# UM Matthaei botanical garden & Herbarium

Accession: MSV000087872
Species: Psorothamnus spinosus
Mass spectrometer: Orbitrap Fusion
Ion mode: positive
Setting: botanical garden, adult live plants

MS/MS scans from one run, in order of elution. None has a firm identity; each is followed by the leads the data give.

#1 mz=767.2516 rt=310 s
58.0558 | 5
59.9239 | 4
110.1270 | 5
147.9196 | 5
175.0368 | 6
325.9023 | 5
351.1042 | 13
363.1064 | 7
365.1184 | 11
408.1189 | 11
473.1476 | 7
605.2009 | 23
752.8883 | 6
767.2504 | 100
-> Likely formula C37H44O16 ([M+Na]+, ion C37H44NaO16+). Class: 2-arylbenzofuran flavonoids. A better scan would help confirm this. Confidence 0.86.
Peak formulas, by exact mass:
- m/z 175.0368 C8H8NaO3+
- m/z 351.1042 C15H20NaO8+
- m/z 365.1184 C25H17O3+
- m/z 473.1476 C15H30NaO15+
- m/z 605.2009 C31H34NaO11+
- m/z 767.2504 C37H44NaO16+ precursor

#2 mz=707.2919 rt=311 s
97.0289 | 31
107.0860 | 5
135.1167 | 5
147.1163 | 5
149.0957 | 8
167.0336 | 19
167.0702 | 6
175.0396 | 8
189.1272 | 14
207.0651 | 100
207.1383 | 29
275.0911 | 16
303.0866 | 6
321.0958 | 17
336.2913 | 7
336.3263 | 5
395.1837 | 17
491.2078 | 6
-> Best ion formula, uncertain: C35H47O15+. Confidence 0.60.
Peak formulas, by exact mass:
- m/z 97.0289 C5H5O2+
- m/z 107.0860 C8H11+
- m/z 135.1167 C10H15+
- m/z 147.1163 C11H15+
- m/z 149.0957 C10H13O+
- m/z 167.0336 C8H7O4+
- m/z 167.0702 C9H11O3+
- m/z 175.0396 C10H7O3+
- m/z 189.1272 C13H17O+
- m/z 207.0651 C11H11O4+
- m/z 207.1383 C13H19O2+
- m/z 275.0911 C15H15O5+
- m/z 303.0866 C16H15O6+
- m/z 321.0958 C16H17O7+
- m/z 395.1837 C24H27O5+

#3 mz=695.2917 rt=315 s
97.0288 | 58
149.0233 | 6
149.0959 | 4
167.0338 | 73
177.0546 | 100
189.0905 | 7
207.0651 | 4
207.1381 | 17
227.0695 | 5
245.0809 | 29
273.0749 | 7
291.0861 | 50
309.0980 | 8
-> Best ion formula, uncertain: C34H47O15+. Confidence 0.70.
Peak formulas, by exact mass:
- m/z 97.0288 C5H5O2+
- m/z 149.0233 C8H5O3+
- m/z 149.0959 C10H13O+
- m/z 167.0338 C8H7O4+
- m/z 177.0546 C10H9O3+
- m/z 189.0905 C12H13O2+
- m/z 207.0651 C11H11O4+
- m/z 207.1381 C13H19O2+
- m/z 227.0695 C14H11O3+
- m/z 245.0809 C14H13O4+
- m/z 273.0749 C15H13O5+
- m/z 291.0861 C15H15O6+
- m/z 309.0980 C15H17O7+
